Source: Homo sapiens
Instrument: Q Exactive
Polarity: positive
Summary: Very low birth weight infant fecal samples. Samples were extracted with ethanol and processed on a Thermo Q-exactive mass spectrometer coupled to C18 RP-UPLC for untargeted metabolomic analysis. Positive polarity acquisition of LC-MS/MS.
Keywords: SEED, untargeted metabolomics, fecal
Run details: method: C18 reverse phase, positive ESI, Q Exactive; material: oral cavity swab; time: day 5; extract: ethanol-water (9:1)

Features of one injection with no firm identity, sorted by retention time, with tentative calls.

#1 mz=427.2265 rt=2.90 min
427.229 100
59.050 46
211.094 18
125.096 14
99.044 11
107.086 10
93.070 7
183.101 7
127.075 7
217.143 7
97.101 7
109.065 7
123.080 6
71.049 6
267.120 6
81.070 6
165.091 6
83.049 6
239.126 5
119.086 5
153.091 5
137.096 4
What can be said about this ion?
Likely formula C20H36O8 ([M+Na]+, ion C20H36NaO8+). Estimated probability 0.87.
Fragment ions: m/z 59.050 C3H7O+; m/z 71.049 C4H7O+; m/z 81.070 C6H9+; m/z 83.049 C5H7O+; m/z 93.070 C7H9+; m/z 97.101 C7H13+; m/z 99.044 C5H7O2+; m/z 107.086 C8H11+; m/z 109.065 C7H9O+; m/z 119.086 C9H11+; m/z 127.075 C7H11O2+; m/z 137.096 C9H13O+; m/z 153.091 C9H13O2+; m/z 165.091 C10H13O2+; m/z 183.101 C10H15O3+; m/z 211.094 C9H16NaO4+; m/z 217.143 C11H21O4+; m/z 239.126 C11H20NaO4+ (loss of C9H16O4); m/z 267.120 C12H20NaO5+ (loss of C8H16O3); m/z 427.229 precursor

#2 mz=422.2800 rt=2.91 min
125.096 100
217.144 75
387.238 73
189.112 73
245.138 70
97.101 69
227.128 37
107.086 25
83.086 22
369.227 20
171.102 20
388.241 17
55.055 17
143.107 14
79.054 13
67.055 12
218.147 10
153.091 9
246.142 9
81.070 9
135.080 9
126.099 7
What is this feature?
Fragments with one fitting formula: 107.086 C8H11+, 97.101 C7H13+, 83.086 C6H11+, 81.070 C6H9+, 79.054 C6H7+, 67.055 C5H7+, 55.055 C4H7+.

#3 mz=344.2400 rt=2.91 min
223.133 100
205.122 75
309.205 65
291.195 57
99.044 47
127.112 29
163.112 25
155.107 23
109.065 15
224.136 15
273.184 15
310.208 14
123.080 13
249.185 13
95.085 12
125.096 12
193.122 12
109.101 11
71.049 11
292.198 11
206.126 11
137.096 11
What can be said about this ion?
Fragments with one fitting formula: 109.101 C8H13+, 95.085 C7H11+, 71.049 C4H7O+.

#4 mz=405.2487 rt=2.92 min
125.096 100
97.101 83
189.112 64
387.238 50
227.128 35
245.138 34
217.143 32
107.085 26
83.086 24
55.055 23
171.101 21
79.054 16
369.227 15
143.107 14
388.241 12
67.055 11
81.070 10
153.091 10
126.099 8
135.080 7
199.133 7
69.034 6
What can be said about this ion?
Ion formula probably C20H37O8+.
Fragment ions: m/z 55.055 C4H7+; m/z 67.055 C5H7+; m/z 69.034 C4H5O+; m/z 79.054 C6H7+; m/z 81.070 C6H9+; m/z 83.086 C6H11+; m/z 97.101 C7H13+; m/z 107.085 C8H11+; m/z 143.107 C8H15O2+; m/z 153.091 C9H13O2+; m/z 171.101 C9H15O3+; m/z 189.112 C9H17O4+; m/z 199.133 C11H19O3+; m/z 217.143 C11H21O4+ (loss of C9H16O4); m/z 227.128 C12H19O4+ (loss of C8H18O4); m/z 245.138 C12H21O5+ (loss of C8H16O3); m/z 369.227 C20H33O6+ (loss of 2 H2O); m/z 387.238 C20H35O7+ (loss of H2O)

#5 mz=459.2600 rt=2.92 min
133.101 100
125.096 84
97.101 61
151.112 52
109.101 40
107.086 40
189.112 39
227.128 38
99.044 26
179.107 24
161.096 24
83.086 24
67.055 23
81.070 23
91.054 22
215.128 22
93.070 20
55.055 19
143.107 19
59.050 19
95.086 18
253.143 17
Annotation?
Ion formula probably C23H39O9+. Estimated probability 0.83.
Fragment ions: m/z 55.055 C4H7+; m/z 59.050 C3H7O+; m/z 67.055 C5H7+; m/z 81.070 C6H9+; m/z 83.086 C6H11+; m/z 91.054 C7H7+; m/z 93.070 C7H9+; m/z 95.086 C7H11+; m/z 97.101 C7H13+; m/z 99.044 C5H7O2+; m/z 107.086 C8H11+; m/z 109.101 C8H13+; m/z 133.101 C10H13+; m/z 143.107 C8H15O2+; m/z 151.112 C10H15O+; m/z 161.096 C11H13O+; m/z 179.107 C11H15O2+; m/z 189.112 C9H17O4+; m/z 215.128 C11H19O4+; m/z 227.128 C12H19O4+; m/z 253.143 C14H21O4+

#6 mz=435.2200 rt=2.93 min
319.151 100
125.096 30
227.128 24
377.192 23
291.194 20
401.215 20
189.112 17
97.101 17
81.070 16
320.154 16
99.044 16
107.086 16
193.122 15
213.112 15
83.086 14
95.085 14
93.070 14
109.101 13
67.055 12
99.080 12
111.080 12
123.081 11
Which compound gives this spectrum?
Fragments with one fitting formula: 109.101 C8H13+, 107.086 C8H11+, 97.101 C7H13+, 95.085 C7H11+, 93.070 C7H9+, 83.086 C6H11+, 81.070 C6H9+, 67.055 C5H7+.

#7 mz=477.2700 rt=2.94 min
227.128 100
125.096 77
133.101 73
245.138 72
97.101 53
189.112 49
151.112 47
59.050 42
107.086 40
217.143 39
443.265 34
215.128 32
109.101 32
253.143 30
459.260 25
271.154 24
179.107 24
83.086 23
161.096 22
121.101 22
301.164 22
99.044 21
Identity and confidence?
Ion formula probably C23H41O10+. Another ion of the same compound would help confirm this. Estimated probability 0.72.
Fragment ions: m/z 59.050 C3H7O+; m/z 83.086 C6H11+; m/z 97.101 C7H13+; m/z 99.044 C5H7O2+; m/z 107.086 C8H11+; m/z 109.101 C8H13+; m/z 133.101 C10H13+; m/z 151.112 C10H15O+; m/z 161.096 C11H13O+; m/z 179.107 C11H15O2+; m/z 189.112 C9H17O4+; m/z 215.128 C11H19O4+; m/z 217.143 C11H21O4+; m/z 227.128 C12H19O4+; m/z 245.138 C12H21O5+; m/z 253.143 C14H21O4+; m/z 271.154 C14H23O5+; m/z 301.164 C15H25O6+ (loss of C8H16O4); m/z 459.260 C23H39O9+ (loss of H2O)

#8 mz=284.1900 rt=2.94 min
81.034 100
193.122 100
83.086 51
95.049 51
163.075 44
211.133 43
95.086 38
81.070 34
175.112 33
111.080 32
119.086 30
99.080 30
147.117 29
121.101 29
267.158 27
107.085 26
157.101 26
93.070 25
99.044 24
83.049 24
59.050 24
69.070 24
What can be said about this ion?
Fragments with one fitting formula: 147.117 C11H15+, 119.086 C9H11+, 107.085 C8H11+, 95.086 C7H11+, 93.070 C7H9+, 83.086 C6H11+, 81.070 C6H9+, 69.070 C5H9+, 59.050 C3H7O+.

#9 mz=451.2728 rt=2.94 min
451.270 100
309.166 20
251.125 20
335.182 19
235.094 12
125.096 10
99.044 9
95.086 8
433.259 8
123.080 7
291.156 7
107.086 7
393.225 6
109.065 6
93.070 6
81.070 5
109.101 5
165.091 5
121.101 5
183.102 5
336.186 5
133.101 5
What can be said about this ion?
The ion is C21H40NO9+. Likely class: Glycerolipids. The selected precursor is its M+1 isotope peak. Estimated probability 0.93.

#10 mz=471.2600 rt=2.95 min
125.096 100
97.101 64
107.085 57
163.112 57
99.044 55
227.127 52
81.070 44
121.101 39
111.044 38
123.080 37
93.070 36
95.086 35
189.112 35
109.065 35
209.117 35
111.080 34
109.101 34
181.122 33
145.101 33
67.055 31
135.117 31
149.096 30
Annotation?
Ion formula probably C24H39O9+. Estimated probability 0.88.
Fragment ions: m/z 67.055 C5H7+; m/z 81.070 C6H9+; m/z 93.070 C7H9+; m/z 95.086 C7H11+; m/z 97.101 C7H13+; m/z 99.044 C5H7O2+; m/z 107.085 C8H11+; m/z 109.065 C7H9O+; m/z 109.101 C8H13+; m/z 111.044 C6H7O2+; m/z 111.080 C7H11O+; m/z 135.117 C10H15+; m/z 145.101 C11H13+; m/z 163.112 C11H15O+; m/z 181.122 C11H17O2+; m/z 189.112 C9H17O4+; m/z 209.117 C12H17O3+; m/z 227.127 C12H19O4+

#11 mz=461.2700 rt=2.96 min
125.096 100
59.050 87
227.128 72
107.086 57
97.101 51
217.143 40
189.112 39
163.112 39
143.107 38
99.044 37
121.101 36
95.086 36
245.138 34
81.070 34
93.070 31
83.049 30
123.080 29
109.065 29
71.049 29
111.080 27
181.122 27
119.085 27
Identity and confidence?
Fragments with one fitting formula: 119.085 C9H11+, 107.086 C8H11+, 97.101 C7H13+, 95.086 C7H11+, 93.070 C7H9+, 81.070 C6H9+, 71.049 C4H7O+, 59.050 C3H7O+. Formula candidates: C30H37O4+ (95% of fragment height).

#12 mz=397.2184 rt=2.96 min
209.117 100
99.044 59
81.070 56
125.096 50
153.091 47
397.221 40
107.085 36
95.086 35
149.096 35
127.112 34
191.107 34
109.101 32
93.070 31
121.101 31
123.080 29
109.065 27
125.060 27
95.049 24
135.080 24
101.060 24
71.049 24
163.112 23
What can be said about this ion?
Ion formula probably C19H34NaO7+. Another ion of the same compound would help confirm this. Estimated probability 0.53.
Fragment ions: m/z 71.049 C4H7O+; m/z 81.070 C6H9+; m/z 93.070 C7H9+; m/z 95.049 C6H7O+; m/z 95.086 C7H11+; m/z 99.044 C5H7O2+; m/z 101.060 C5H9O2+; m/z 107.085 C8H11+; m/z 109.065 C7H9O+; m/z 109.101 C8H13+; m/z 125.060 C7H9O2+; m/z 127.112 C8H15O+; m/z 153.091 C9H13O2+; m/z 163.112 C11H15O+; m/z 191.107 C12H15O2+; m/z 209.117 C12H17O3+ (loss of C7H17NaO4); m/z 397.221 precursor

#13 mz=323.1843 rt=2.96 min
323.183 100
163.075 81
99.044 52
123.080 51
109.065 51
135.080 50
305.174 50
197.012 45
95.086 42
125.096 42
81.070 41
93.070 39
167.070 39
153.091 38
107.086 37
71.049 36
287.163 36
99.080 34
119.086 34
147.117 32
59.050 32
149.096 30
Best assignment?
Mass differences fit H2O to 305.174, 2 H2O to 287.163. Formula candidates: C18H27O5+ (95% of fragment height). Top candidate: [M+H]+ of C18H26O5. Assuming C18H27O5+: fragments: 305.174 C18H25O4+, 287.163 C18H23O3+, 167.070 C9H11O3+, 163.075 C10H11O2+, 153.091 C9H13O2+, 147.117 C11H15+, 119.086 C9H11+, 109.065 C7H9O+, 107.086 C8H11+, 99.080 C6H11O+, 99.044 C5H7O2+, 95.086 C7H11+, 93.070 C7H9+, 81.070 C6H9+, 71.049 C4H7O+, 59.050 C3H7O+.

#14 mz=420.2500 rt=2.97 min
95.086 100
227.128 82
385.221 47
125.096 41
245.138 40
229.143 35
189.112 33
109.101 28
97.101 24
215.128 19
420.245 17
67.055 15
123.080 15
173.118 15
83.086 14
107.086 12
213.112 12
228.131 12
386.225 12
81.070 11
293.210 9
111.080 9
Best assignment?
Fragments with one fitting formula: 109.101 C8H13+, 107.086 C8H11+, 97.101 C7H13+, 95.086 C7H11+, 83.086 C6H11+, 81.070 C6H9+, 67.055 C5H7+.

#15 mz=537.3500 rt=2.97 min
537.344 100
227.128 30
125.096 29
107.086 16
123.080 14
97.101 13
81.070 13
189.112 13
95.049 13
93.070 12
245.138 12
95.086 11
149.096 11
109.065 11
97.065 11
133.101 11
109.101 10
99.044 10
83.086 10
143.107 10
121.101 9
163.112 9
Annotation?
Fragments with one fitting formula: 133.101 C10H13+, 109.101 C8H13+, 107.086 C8H11+, 97.101 C7H13+, 95.086 C7H11+, 93.070 C7H9+, 83.086 C6H11+, 81.070 C6H9+.

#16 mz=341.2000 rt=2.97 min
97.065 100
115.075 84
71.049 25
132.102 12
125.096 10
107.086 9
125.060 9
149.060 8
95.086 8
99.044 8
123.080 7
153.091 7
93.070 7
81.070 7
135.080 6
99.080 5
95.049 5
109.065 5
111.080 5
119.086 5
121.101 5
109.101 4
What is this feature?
Fragments with one fitting formula: 107.086 C8H11+, 95.086 C7H11+, 93.070 C7H9+, 81.070 C6H9+, 71.049 C4H7O+. Formula candidates: C16H29N4O2S+ (100% of fragment height).

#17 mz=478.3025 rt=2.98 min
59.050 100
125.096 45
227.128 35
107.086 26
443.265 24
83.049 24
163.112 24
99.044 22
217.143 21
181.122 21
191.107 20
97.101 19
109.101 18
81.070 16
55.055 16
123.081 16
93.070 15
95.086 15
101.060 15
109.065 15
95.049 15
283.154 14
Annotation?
Likely formula C23H40O9 ([M+NH4]+, ion C23H44NO9+). Estimated probability 0.86.
Fragment ions: m/z 55.055 C4H7+; m/z 59.050 C3H7O+; m/z 81.070 C6H9+; m/z 83.049 C5H7O+; m/z 93.070 C7H9+; m/z 95.049 C6H7O+; m/z 95.086 C7H11+; m/z 97.101 C7H13+; m/z 99.044 C5H7O2+; m/z 101.060 C5H9O2+; m/z 107.086 C8H11+; m/z 109.065 C7H9O+; m/z 109.101 C8H13+; m/z 163.112 C11H15O+; m/z 181.122 C11H17O2+; m/z 191.107 C12H15O2+; m/z 217.143 C11H21O4+; m/z 227.128 C12H19O4+; m/z 443.265 C23H39O8+ (loss of H2O + NH3)

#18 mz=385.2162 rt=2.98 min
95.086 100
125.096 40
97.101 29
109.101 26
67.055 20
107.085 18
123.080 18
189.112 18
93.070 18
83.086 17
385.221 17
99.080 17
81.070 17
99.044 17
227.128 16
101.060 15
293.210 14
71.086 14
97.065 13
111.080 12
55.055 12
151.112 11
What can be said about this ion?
Fragments with one fitting formula: 109.101 C8H13+, 107.085 C8H11+, 97.101 C7H13+, 95.086 C7H11+, 93.070 C7H9+, 83.086 C6H11+, 81.070 C6H9+, 71.086 C5H11+, 67.055 C5H7+, 55.055 C4H7+. Formula candidates: C19H33N2O4S+ (100% of fragment height). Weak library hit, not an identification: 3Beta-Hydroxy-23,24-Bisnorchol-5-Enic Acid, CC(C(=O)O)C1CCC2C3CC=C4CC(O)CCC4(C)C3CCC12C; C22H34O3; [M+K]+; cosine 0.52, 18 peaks.

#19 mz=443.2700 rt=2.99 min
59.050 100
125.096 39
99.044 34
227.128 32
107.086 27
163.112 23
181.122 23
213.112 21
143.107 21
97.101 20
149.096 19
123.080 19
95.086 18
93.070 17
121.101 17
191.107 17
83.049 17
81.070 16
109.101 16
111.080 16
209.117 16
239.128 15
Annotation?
Fragments with one fitting formula: 109.101 C8H13+, 107.086 C8H11+, 97.101 C7H13+, 95.086 C7H11+, 93.070 C7H9+, 81.070 C6H9+, 59.050 C3H7O+.

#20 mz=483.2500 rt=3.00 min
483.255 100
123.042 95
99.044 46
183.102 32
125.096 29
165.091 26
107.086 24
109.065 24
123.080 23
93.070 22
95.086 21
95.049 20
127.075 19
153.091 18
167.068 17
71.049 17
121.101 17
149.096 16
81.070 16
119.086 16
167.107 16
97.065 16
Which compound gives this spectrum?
Fragments with one fitting formula: 119.086 C9H11+, 107.086 C8H11+, 95.086 C7H11+, 93.070 C7H9+, 81.070 C6H9+, 71.049 C4H7O+.

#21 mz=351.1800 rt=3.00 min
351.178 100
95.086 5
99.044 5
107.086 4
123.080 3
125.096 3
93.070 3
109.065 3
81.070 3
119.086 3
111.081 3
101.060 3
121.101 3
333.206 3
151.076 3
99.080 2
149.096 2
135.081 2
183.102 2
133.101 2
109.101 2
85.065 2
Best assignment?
Ion formula probably C17H28NaO6+. Another ion of the same compound would help confirm this. Estimated probability 0.67.
Fragment ions: m/z 81.070 C6H9+; m/z 85.065 C5H9O+; m/z 93.070 C7H9+; m/z 95.086 C7H11+; m/z 99.044 C5H7O2+; m/z 99.080 C6H11O+; m/z 101.060 C5H9O2+; m/z 107.086 C8H11+; m/z 109.065 C7H9O+; m/z 109.101 C8H13+; m/z 111.081 C7H11O+; m/z 119.086 C9H11+; m/z 133.101 C10H13+; m/z 151.076 C9H11O2+; m/z 183.102 C10H15O3+ (loss of C7H13NaO3); m/z 351.178 precursor

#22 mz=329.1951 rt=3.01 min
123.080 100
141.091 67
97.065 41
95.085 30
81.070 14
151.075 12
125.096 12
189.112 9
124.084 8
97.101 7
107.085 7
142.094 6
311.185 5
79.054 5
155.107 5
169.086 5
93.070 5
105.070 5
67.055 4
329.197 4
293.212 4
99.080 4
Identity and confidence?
Likely formula C17H28O6 ([M+H]+, ion C17H29O6+). Estimated probability 0.79.
Fragment ions: m/z 67.055 C5H7+; m/z 79.054 C6H7+; m/z 81.070 C6H9+; m/z 93.070 C7H9+; m/z 95.085 C7H11+; m/z 97.065 C6H9O+; m/z 97.101 C7H13+; m/z 105.070 C8H9+; m/z 107.085 C8H11+; m/z 141.091 C8H13O2+ (loss of C9H16O4); m/z 151.075 C9H11O2+ (loss of C8H18O4); m/z 155.107 C9H15O2+ (loss of C8H14O4); m/z 169.086 C9H13O3+ (loss of C8H16O3); m/z 189.112 C9H17O4+ (loss of C8H12O2); m/z 311.185 C17H27O5+ (loss of H2O); m/z 329.197 precursor
